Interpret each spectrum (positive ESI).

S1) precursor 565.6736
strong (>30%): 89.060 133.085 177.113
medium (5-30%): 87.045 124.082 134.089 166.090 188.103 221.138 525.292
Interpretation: Low-mass fragments fit 133.085 C6H13O3+, 89.060 C4H9O2+. Observed at 260 s.

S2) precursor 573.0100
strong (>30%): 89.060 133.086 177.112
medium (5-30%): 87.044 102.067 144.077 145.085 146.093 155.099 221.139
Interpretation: Low-mass fragments fit 144.077 C5H10N3O2+, 133.086 C6H13O3+, 89.060 C4H9O2+, 87.044 C4H7O2+. Observed at 260 s.

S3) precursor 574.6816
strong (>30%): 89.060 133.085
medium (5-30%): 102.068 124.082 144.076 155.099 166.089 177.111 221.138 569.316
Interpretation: Low-mass fragments fit 133.085 C6H13O3+, 89.060 C4H9O2+. Observed at 261 s.

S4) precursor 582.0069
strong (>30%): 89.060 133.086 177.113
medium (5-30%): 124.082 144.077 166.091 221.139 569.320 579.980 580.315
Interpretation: Low-mass fragments fit 144.077 C5H10N3O2+, 133.086 C6H13O3+, 89.060 C4H9O2+. Observed at 261 s.

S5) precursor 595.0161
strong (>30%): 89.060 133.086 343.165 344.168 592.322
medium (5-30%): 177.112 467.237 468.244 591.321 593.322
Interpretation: Low-mass fragments fit 133.086 C6H13O3+, 89.060 C4H9O2+. Observed at 261 s.

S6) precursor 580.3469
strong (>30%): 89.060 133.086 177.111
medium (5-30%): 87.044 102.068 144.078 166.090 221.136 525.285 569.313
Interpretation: Low-mass fragments fit 133.086 C6H13O3+, 87.044 C4H7O2+. Observed at 261 s.

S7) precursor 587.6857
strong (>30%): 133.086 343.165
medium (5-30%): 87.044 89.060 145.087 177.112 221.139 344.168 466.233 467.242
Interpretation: Low-mass fragments fit 133.086 C6H13O3+, 89.060 C4H9O2+, 87.044 C4H7O2+. Observed at 262 s.

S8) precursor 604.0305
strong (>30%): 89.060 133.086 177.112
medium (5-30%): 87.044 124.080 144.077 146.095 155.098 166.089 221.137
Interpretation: Low-mass fragments fit 133.086 C6H13O3+, 89.060 C4H9O2+, 87.044 C4H7O2+. Observed at 263 s.

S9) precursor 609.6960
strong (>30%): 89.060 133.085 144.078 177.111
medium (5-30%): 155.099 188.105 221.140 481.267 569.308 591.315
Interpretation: Low-mass fragments fit 89.060 C4H9O2+. Observed at 263 s.

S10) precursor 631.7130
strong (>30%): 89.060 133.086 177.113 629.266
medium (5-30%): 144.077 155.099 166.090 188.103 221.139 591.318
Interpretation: Low-mass fragments fit 144.077 C5H10N3O2+, 133.086 C6H13O3+. Observed at 264 s.

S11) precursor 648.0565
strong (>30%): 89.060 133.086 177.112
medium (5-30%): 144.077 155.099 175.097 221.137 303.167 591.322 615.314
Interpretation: Low-mass fragments fit 133.086 C6H13O3+. Observed at 266 s.

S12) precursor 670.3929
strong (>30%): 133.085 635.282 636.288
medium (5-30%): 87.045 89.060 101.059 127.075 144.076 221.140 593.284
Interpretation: Low-mass fragments fit 133.085 C6H13O3+, 101.059 C5H9O2+, 89.060 C4H9O2+. Observed at 267 s.

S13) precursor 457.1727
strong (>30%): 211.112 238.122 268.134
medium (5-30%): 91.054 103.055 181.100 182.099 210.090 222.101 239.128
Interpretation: Low-mass fragments fit 103.055 C8H7+, 91.054 C7H7+. Observed at 299 s.

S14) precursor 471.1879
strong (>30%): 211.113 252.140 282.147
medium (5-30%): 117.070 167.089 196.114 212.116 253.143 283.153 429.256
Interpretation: Low-mass fragments fit 117.070 C9H9+. Observed at 314 s.

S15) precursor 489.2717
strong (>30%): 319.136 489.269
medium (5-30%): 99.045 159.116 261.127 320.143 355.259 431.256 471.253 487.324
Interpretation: C22H42NaO10+; most likely C22H42O10 as [M+Na]+. No structure assigned. Observed at 319 s.
Peaks: 99.045 = C5H7O2+; 159.116 = C12H15+; 261.127 = C19H17O+; 319.136 = C12H24NaO8+ loss of C10H18O2; 489.269 = precursor

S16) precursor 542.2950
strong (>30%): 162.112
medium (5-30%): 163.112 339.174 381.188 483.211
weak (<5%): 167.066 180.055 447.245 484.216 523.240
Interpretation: Low-mass fragments fit 162.112 C7H16NO3+. Formula candidates: C26H44N3O7S+ (70% of fragment height). Observed at 324 s.

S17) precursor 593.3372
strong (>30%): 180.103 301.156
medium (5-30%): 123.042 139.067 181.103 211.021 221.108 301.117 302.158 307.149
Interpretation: Ion formula C33H45N4O6+; adduct and structure open. Observed at 428 s.

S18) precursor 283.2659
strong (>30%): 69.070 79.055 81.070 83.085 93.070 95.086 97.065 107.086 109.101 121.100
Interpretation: C18H35O2+; most likely C18H34O2 as [M+H]+. No structure assigned. Observed at 449 s.
Peaks: 69.070 = C5H9+; 79.055 = C6H7+; 81.070 = C6H9+; 83.085 = C6H11+; 93.070 = C7H9+ loss of C11H26O2; 95.086 = C7H11+ loss of C11H24O2; 97.065 = C6H9O+ loss of C12H26O; 107.086 = C8H11+ loss of C10H24O2; 109.101 = C8H13+ loss of C10H22O2; 121.100 = C9H13+ loss of C9H22O2

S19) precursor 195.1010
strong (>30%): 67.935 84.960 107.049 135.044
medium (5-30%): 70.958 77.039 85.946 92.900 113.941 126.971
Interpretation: Low-mass fragments fit 107.049 C7H7O+. Observed at 814 s.

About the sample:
Organism: Homo sapiens
MS platform: maXis
Material: feces
Clinical group: Crohn's disease
Title: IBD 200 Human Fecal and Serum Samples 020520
